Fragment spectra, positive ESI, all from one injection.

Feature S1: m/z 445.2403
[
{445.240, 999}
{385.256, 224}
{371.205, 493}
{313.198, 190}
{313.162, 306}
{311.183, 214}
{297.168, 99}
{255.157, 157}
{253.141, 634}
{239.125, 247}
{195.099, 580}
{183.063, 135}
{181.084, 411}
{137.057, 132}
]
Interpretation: Best ion formula, uncertain: C20H38NaO9+. (p = 0.69). RT = 284 s.
Peak assignments: m/z 137.057 C6H10NaO2+ | m/z 181.084 C8H14NaO3+ | m/z 183.063 C7H12NaO4+ | m/z 195.099 C9H16NaO3+ | m/z 239.125 C11H20NaO4+ | m/z 253.141 C12H22NaO4+ | m/z 255.157 C12H24NaO4+ | m/z 297.168 C14H26NaO5+ | m/z 311.183 C15H28NaO5+ | m/z 313.162 C14H26NaO6+ | m/z 313.198 C15H30NaO5+ | m/z 445.240 C20H38NaO9+ precursor

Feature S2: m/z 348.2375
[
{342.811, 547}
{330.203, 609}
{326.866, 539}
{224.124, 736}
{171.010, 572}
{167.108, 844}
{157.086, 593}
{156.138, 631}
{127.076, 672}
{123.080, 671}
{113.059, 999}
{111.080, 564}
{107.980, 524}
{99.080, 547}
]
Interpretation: Best ion formula, uncertain: C17H34NO6+. (p = 0.75). RT = 297 s.
Peak assignments: m/z 99.080 C6H11O+ | m/z 111.080 C7H11O+ | m/z 113.059 C6H9O2+ | m/z 123.080 C8H11O+ | m/z 127.076 C7H11O2+ | m/z 156.138 C9H18NO+ | m/z 157.086 C8H13O3+

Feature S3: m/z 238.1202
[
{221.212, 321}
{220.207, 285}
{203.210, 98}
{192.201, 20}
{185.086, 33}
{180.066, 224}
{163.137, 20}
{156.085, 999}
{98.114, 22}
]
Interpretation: Composition C11H21KNO2+; not identified further. This ion alone may not settle the call. Some main peaks are unassigned, so the spectrum may be mixed. RT = 304 s

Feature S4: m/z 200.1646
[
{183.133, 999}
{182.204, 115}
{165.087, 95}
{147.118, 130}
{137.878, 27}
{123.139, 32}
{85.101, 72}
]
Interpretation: Composition C11H22NO2+; not identified further. This scan alone may not settle the call. Some main peaks are unassigned, so the spectrum may be mixed. RT = 306 s

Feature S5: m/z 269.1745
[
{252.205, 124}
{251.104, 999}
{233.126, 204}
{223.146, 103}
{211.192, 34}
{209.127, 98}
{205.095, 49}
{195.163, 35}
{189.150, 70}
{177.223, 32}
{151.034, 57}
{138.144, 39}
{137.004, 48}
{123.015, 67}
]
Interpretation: Composition C15H25O4+; not identified further. This scan alone may not settle the call. Some main peaks are unassigned, so the spectrum may be mixed. RT = 308 s

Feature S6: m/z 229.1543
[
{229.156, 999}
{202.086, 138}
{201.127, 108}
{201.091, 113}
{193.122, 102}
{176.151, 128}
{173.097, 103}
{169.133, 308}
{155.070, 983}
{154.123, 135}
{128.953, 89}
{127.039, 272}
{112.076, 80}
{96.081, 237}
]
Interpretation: Composition C11H21N2O3+; not identified further. This scan alone may not settle the call. (p = 0.91). RT = 309 s.
Peak assignments: m/z 96.081 C6H10N+ | m/z 112.076 C6H10NO+ | m/z 127.039 C6H7O3+ | m/z 154.123 C9H16NO+ | m/z 155.070 C8H11O3+ | m/z 169.133 C9H17N2O+ | m/z 229.156 C11H21N2O3+ precursor

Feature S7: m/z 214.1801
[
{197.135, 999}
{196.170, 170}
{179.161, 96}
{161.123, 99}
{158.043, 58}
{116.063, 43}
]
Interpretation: Best ion formula, uncertain: C12H24NO2+. This scan alone may not settle the call. Some main peaks are unassigned, so the spectrum may be mixed. RT = 330 s

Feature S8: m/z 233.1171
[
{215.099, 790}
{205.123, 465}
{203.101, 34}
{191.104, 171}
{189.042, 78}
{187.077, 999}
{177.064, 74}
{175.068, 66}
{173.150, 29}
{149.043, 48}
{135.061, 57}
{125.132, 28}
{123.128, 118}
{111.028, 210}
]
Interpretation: Composition C14H17O3+; not identified further. This scan alone may not settle the call. RT = 331 s

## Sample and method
Species: Homo sapiens
Mass spectrometer: LTQ Orbitrap Velos
Material: Calu-3 2B4 cells
Time: 12 hours
Method: lipidomics, positive mode
Treatment: MERS-CoV expressing RFP infection
Data set: Human Calu-3 cell lipidome response to an icMERS coronavirus
MassIVE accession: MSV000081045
